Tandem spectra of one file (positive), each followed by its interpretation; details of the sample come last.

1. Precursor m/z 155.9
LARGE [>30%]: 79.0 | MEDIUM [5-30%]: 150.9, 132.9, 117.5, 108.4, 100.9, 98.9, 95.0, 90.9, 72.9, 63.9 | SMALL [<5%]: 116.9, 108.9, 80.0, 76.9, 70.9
Likely inorganic or metal-containing ion. A better scan would help confirm this. (p = 0.75). Retention 0.7 min.

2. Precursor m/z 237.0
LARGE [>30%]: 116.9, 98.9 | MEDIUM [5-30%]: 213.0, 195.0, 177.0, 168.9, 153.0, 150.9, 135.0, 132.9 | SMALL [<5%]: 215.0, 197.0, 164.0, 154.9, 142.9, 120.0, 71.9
Likely inorganic or metal-containing ion. A better scan would help confirm this. (p = 0.62). Retention 1.1 min.

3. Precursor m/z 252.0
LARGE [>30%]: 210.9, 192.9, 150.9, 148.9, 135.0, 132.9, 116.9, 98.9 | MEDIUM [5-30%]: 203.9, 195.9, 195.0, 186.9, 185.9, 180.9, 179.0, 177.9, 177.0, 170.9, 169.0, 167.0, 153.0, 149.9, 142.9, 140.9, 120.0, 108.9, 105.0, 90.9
Likely inorganic or metal-containing ion. A better scan would help confirm this. (p = 0.78). Retention 0.8 min.

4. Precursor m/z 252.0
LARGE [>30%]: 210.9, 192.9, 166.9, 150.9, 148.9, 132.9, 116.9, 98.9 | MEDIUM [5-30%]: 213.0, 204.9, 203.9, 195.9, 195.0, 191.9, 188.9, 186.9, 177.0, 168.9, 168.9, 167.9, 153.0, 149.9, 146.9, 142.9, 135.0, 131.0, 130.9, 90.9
Likely inorganic or metal-containing ion. A better scan would help confirm this. (p = 0.77). Retention 1.1 min.

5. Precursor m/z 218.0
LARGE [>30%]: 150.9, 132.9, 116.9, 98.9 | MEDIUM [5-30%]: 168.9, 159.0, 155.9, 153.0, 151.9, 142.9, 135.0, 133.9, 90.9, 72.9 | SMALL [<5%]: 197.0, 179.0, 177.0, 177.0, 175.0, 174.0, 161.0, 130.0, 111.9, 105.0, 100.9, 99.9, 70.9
Likely inorganic or metal-containing ion. A better scan would help confirm this. (p = 0.70). Retention 1.2 min.

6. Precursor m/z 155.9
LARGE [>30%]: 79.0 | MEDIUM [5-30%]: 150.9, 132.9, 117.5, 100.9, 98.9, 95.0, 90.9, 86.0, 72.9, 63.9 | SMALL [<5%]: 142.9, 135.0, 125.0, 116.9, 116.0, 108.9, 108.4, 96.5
Likely inorganic or metal-containing ion. A better scan would help confirm this. (p = 0.78). Retention 0.7 min.

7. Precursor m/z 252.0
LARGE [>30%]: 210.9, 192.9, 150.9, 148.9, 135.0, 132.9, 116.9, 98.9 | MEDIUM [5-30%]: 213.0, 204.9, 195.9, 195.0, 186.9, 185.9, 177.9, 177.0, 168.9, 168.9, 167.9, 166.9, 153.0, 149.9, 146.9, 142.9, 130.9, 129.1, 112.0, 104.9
Likely inorganic or metal-containing ion. A better scan would help confirm this. (p = 0.77). Retention 1.0 min.

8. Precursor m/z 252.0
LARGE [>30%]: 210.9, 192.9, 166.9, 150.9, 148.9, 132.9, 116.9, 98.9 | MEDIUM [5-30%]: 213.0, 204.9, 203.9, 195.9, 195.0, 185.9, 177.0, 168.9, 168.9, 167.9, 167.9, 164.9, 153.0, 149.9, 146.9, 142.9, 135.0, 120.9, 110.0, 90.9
Likely inorganic or metal-containing ion. A better scan would help confirm this. (p = 0.76). Retention 1.1 min.

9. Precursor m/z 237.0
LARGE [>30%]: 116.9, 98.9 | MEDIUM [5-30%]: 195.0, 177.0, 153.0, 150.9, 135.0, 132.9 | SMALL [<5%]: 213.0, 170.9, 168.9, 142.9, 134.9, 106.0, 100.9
Likely inorganic or metal-containing ion. A better scan would help confirm this. (p = 0.70). Retention 1.0 min.

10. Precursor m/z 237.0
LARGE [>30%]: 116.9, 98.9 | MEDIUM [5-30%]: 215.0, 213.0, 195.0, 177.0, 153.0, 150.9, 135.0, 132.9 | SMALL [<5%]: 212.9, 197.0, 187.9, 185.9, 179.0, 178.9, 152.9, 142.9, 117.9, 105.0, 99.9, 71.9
Likely inorganic or metal-containing ion. A better scan would help confirm this. (p = 0.78). Retention 1.1 min.

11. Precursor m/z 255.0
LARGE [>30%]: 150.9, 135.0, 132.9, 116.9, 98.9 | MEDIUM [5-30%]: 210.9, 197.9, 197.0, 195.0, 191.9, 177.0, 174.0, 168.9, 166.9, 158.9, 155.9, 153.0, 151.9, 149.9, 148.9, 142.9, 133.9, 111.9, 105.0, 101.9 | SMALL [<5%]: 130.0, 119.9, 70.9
Likely inorganic or metal-containing ion. A better scan would help confirm this. (p = 0.76). Retention 1.1 min.

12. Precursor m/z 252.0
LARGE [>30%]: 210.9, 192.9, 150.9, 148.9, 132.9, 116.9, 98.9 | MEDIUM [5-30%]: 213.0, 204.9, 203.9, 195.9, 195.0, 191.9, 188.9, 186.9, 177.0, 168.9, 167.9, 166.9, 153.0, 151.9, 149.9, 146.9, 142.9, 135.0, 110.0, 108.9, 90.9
Likely inorganic or metal-containing ion. A better scan would help confirm this. (p = 0.75). Retention 0.8 min.

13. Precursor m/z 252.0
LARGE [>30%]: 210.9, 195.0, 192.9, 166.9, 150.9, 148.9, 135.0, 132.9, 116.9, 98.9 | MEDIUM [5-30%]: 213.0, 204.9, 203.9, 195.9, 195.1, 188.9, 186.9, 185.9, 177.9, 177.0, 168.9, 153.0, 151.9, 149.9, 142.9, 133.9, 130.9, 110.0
Likely inorganic or metal-containing ion. A better scan would help confirm this. (p = 0.70). Retention 0.9 min.

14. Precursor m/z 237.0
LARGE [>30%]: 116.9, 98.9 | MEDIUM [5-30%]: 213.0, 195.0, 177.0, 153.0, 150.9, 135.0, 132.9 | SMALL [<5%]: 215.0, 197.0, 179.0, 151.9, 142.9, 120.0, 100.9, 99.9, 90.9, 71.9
Likely inorganic or metal-containing ion. A better scan would help confirm this. (p = 0.51). Retention 1.0 min.

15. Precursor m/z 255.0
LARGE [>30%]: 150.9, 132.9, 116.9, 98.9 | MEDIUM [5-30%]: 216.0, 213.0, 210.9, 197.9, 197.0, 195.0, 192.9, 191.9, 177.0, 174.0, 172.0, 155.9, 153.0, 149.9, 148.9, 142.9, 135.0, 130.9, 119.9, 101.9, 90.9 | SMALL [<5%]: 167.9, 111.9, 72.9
Likely inorganic or metal-containing ion. A better scan would help confirm this. (p = 0.74). Retention 1.2 min.

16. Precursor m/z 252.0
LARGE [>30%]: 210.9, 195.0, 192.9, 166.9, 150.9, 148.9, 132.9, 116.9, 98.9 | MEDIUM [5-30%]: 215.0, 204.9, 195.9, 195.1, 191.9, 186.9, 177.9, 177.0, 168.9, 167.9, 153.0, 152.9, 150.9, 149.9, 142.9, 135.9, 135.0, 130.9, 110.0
Likely inorganic or metal-containing ion. A better scan would help confirm this. (p = 0.74). Retention 0.7 min.

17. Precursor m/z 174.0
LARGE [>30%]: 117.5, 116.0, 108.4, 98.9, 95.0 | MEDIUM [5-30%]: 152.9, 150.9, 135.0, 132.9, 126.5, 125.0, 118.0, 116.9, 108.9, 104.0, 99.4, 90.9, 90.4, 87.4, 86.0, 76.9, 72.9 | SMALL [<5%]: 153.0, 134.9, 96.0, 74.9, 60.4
Likely inorganic or metal-containing ion. A better scan would help confirm this. (p = 0.70). Retention 0.8 min.

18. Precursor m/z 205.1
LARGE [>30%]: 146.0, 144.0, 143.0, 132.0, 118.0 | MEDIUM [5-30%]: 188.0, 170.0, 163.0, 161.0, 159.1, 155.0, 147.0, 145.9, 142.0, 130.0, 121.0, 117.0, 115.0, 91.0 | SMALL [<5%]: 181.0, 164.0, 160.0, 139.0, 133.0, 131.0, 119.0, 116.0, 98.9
Best ion formula, uncertain: C8H13O6+. This spectrum alone may not be enough to confirm it. Retention 0.9 min.

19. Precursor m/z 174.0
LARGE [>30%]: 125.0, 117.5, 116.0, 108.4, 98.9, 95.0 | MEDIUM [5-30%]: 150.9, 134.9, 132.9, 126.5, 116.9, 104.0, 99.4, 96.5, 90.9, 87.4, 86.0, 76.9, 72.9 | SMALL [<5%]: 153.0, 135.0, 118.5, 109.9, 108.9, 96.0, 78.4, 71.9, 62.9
Likely inorganic or metal-containing ion. A better scan would help confirm this. (p = 0.71). Retention 0.7 min.

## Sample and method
Species: Bacteroides vulgatus
Mass spectrometer: impact HD
Preparation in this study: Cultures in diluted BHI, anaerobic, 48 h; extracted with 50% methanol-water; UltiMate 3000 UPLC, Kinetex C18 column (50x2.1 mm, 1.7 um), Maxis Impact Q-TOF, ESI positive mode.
Treatment: no supplement (control)
Medium: diluted BHI
Strain: ATCC 8482
Setting: anaerobic
Time: 48 h
Extract: 50% methanol-water
Data set: Human Gut Bacteria Pilot Biotransformation
